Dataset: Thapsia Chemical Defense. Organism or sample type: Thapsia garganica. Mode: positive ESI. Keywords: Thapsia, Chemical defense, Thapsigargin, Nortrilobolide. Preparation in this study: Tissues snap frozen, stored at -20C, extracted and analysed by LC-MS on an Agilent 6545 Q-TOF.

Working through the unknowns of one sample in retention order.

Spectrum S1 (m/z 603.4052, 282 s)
M (5-25%): 405.352 [C30H45+] / 245.227 [C18H29+] / 189.165 / 187.146 / 177.164 [C13H21+] / 175.147 [C13H19+] / 173.132 [C13H17+] / 163.148 [C12H19+] / 147.117 [C11H15+] / 145.100 [C11H13+] / 135.116 [C10H15+] / 133.101 [C10H13+] / 117.033 [C8H5O+] / 107.084 [C8H11+] / 81.069 [C6H9+] / 69.069 [C5H9+]
S (above 25% of base peak): 163.039 [C9H7O3+] / 123.116 [C9H15+] / 121.100 [C9H13+] / 119.085 [C9H11+] / 109.100 [C8H13+] / 95.084 [C7H11+]
-> Tentative composition C39H55O5+. Confidence 0.53.

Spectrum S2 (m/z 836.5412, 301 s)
W (below 5%): 749.457 / 707.450 / 665.377 [C34H59NaO9P+] / 652.389 / 648.372 / 635.467 [C41H63O5+] / 376.114 / 372.155 / 86.095
M (5-25%): 819.537 [C44H79NNaO9P+•] / 818.532 [C44H78NNaO9P+] / 777.467 [C41H71NaO10P+] / 689.372 / 667.423 / 581.409 [C35H59NaO3P+] / 576.508 / 575.497 / 369.142 [C16H27NaO6P+] / 89.078 / 71.071
S (above 25% of base peak): 836.539 [C44H80NNaO10P+ precursor] / 748.452 [C39H68NNaO9P+]
-> Tentatively the lipid PC 36:4;O2 (C44H80NO10P, [M+Na]+). Confidence 0.56.

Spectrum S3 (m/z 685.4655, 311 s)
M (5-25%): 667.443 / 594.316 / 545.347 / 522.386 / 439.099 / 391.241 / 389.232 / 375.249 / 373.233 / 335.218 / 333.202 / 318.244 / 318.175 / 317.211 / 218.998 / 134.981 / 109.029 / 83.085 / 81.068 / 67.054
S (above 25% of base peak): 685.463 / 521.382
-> Low-mass fragments fit 109.029 C6H5O2+, 83.085 C6H11+, 67.054 C5H7+. No confident formula. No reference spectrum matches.

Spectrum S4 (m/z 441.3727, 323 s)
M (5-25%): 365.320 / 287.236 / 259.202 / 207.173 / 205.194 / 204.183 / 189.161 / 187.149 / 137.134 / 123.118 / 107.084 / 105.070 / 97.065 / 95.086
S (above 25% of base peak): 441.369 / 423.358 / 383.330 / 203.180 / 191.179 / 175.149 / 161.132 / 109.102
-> Low-mass fragments fit 161.132 C12H17+, 109.102 C8H13+, 105.070 C8H9+, 97.065 C6H9O+, 95.086 C7H11+. No confident formula. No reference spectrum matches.

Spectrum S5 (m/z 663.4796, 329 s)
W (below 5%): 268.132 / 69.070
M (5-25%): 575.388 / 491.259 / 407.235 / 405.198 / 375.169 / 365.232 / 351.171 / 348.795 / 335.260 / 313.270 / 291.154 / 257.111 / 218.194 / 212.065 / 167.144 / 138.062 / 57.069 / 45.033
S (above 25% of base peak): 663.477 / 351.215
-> Low-mass fragments fit 69.070 C5H9+, 57.069 C4H9+, 45.033 C2H5O+. No confident formula. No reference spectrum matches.

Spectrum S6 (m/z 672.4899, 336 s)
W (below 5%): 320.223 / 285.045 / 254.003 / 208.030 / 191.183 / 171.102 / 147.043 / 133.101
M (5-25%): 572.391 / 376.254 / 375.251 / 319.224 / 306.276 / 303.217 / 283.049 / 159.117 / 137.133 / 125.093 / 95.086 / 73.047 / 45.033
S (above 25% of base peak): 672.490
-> Tentative composition C33H70NO12+. The call may need more than this one scan.

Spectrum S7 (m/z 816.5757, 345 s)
W (below 5%): 783.558 / 770.505 / 687.487 / 620.166 / 219.172 / 118.084 / 93.068
M (5-25%): 798.564 [C44H81NO9P+] / 782.569 / 102.090
S (above 25% of base peak): 816.576 [C44H83NO10P+ precursor] / 184.073 [C5H15NO4P+]
-> Tentatively the lipid PC 36:3;O2 (C44H82NO10P, [M+H]+). This scan alone may not settle the call. Confidence 0.66.

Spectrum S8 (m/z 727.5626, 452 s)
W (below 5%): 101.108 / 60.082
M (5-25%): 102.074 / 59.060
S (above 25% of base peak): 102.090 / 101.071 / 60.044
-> Low-mass fragments fit 101.071 C4H9N2O+, 60.044 C2H6NO+, 59.060 C2H7N2+. No confident formula. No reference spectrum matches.

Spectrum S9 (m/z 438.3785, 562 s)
W (below 5%): 133.141 / 89.105
M (5-25%): 371.802 / 177.114 / 45.067
S (above 25% of base peak): 151.096 [C6H15O4+] / 133.085 / 89.059 / 45.033 [C2H5O+]
-> [M+NH4]+ of C23H48O6; a weak lead is 2-[2-[2-[2-(2-tridecoxyethoxy)ethoxy]ethoxy]ethoxy]ethanol, CCCCCCCCCCCCCOCCOCCOCCOCCOCCO or something close to it. Confidence 0.51.
Possible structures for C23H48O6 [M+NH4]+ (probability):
35% 2-[2-[2-[2-(2-tridecoxyethoxy)ethoxy]ethoxy]ethoxy]ethanol, CCCCCCCCCCCCCOCCOCCOCCOCCOCCO
5% CCCCCCCCCCCC(C)OCCOCCOCCOCCOCCO (in silico)
60% not listed
